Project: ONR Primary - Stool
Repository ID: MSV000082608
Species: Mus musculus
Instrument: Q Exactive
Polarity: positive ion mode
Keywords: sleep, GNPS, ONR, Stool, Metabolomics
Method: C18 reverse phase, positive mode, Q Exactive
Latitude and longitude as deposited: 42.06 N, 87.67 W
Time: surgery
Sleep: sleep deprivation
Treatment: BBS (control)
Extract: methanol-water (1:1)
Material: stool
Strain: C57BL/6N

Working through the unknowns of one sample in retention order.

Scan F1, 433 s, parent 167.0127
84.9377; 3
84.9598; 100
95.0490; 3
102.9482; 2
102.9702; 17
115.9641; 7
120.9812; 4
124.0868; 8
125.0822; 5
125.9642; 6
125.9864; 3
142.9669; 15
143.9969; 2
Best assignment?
Likely inorganic or metal-containing ion.

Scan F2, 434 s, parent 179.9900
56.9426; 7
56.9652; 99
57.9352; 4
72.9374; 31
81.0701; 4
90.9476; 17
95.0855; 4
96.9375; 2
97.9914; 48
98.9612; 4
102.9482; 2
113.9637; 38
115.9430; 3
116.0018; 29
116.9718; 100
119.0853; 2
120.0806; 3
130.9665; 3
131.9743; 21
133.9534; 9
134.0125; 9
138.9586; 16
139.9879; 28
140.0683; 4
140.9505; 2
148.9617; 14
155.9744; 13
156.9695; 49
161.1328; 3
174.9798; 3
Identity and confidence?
Likely inorganic or metal-containing ion.

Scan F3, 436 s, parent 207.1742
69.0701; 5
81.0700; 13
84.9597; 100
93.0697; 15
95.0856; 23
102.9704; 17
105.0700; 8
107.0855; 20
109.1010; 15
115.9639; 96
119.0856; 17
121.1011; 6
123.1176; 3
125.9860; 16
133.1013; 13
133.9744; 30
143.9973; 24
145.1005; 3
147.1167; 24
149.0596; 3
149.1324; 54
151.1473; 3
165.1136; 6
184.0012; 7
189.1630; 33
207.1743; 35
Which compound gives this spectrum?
Ion formula C14H23O+; adduct and structure open. Some main peaks are unassigned, so the spectrum may be mixed.

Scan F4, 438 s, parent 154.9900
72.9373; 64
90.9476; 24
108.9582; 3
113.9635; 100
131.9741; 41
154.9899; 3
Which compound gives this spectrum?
Likely inorganic or metal-containing ion.

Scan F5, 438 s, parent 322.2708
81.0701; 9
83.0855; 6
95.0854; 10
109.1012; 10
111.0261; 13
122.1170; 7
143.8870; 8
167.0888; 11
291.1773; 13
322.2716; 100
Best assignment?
Ion formula C18H37NNaO2+; adduct and structure open. Another ion of the same compound would help confirm this.

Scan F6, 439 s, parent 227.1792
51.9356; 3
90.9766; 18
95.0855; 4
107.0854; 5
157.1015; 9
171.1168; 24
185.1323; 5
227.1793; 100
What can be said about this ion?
Ion formula C17H23+; adduct and structure open. A better scan would help confirm this.
Assigned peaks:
  95.0855 = C7H11+
  107.0854 = C8H11+
  157.1015 = C12H13+ (loss of C5H10)
  171.1168 = C13H15+ (loss of C4H8)
  185.1323 = C14H17+ (loss of C3H6)
  227.1793 = precursor

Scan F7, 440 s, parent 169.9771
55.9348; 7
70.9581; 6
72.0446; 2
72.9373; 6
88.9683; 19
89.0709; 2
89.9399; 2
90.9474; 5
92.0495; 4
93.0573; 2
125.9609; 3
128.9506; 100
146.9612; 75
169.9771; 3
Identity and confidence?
Likely inorganic or metal-containing ion.

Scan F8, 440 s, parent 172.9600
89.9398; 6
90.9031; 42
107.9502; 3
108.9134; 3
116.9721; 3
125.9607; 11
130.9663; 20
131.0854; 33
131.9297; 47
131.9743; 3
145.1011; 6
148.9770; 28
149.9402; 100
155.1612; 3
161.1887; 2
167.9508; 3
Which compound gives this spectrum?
Likely inorganic or metal-containing ion.

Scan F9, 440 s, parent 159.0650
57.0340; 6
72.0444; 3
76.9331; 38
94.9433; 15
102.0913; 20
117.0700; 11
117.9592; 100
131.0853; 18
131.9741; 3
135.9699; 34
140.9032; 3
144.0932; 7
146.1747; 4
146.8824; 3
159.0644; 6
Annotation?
Likely inorganic or metal-containing ion. A better scan would help confirm this.

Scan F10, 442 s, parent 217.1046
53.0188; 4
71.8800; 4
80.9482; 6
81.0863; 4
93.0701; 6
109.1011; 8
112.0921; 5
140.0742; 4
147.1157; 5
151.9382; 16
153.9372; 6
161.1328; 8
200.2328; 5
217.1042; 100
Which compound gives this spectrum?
Likely inorganic or metal-containing ion. A better scan would help confirm this.

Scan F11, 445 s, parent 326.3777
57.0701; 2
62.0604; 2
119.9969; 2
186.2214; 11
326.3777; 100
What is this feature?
[M]+ of C22H48N; probably Didecyl-dimethylammonium, CCCCCCCCCC[N+](C)(C)CCCCCCCCCC or a near isomer. Likely class: Organonitrogen compounds.
Candidates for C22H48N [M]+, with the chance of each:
  Didecyl-dimethylammonium, CCCCCCCCCC[N+](C)(C)CCCCCCCCCC 0.71
  none of these 0.29
Assigned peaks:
  57.0701 = C4H9+
  186.2214 = C12H28N+
  326.3777 = precursor

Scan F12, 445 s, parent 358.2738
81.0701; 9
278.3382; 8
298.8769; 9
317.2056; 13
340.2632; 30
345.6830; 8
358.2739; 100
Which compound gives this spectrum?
Best ion formula, uncertain: C23H36NO2+.
Candidates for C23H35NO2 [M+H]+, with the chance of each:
  2-(12-hydroxy-12-methyltridecyl)-1H-quinolin-4-one, CC(C)(O)CCCCCCCCCCCc1cc(=O)c2ccccc2[nH]1 0.11
  C=C1C2CCC3(C(=O)CC4C5(C)CCCC4(CN(CCC)C5)C3C2)C1O 0.07
  CC12CCC(O)CC1CCC1C2CCC2(C)C(C3=CCC=N3)CCC12O 0.05
  none of these 0.77
Assigned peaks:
  81.0701 = C6H9+
  340.2632 = C23H34NO+ (loss of H2O)
  358.2739 = precursor

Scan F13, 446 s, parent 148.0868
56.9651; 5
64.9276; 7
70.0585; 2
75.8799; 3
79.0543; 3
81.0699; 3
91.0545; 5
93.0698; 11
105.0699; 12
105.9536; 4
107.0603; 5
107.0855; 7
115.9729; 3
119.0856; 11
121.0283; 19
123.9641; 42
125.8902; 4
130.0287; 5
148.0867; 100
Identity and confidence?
Best ion formula, uncertain: C8H10N3+.

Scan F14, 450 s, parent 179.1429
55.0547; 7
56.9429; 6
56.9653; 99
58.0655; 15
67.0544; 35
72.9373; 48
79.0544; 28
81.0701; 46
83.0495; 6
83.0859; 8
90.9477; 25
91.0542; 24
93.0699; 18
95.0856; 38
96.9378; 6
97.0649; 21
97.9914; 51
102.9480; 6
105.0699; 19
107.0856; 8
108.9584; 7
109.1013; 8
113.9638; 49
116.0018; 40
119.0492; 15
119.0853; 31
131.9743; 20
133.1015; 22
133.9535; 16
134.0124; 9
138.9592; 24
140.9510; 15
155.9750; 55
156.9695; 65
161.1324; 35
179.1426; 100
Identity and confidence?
Ion formula C12H19O+; adduct and structure open. A better scan would help confirm this. Some main peaks are unassigned, so the spectrum may be mixed.

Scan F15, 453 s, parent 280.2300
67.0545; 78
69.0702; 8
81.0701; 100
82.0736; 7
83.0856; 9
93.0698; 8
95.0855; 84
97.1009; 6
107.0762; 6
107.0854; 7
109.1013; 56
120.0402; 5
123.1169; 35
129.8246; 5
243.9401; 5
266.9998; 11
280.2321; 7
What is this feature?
Low-mass fragments fit 69.0702 C5H9+, 67.0545 C5H7+. Formula: undetermined. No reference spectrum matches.

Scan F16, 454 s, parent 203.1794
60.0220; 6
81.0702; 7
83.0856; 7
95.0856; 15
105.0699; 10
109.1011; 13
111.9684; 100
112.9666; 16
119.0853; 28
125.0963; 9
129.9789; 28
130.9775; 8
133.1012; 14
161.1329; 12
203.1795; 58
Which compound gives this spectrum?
Ion formula C15H23+; adduct and structure open.
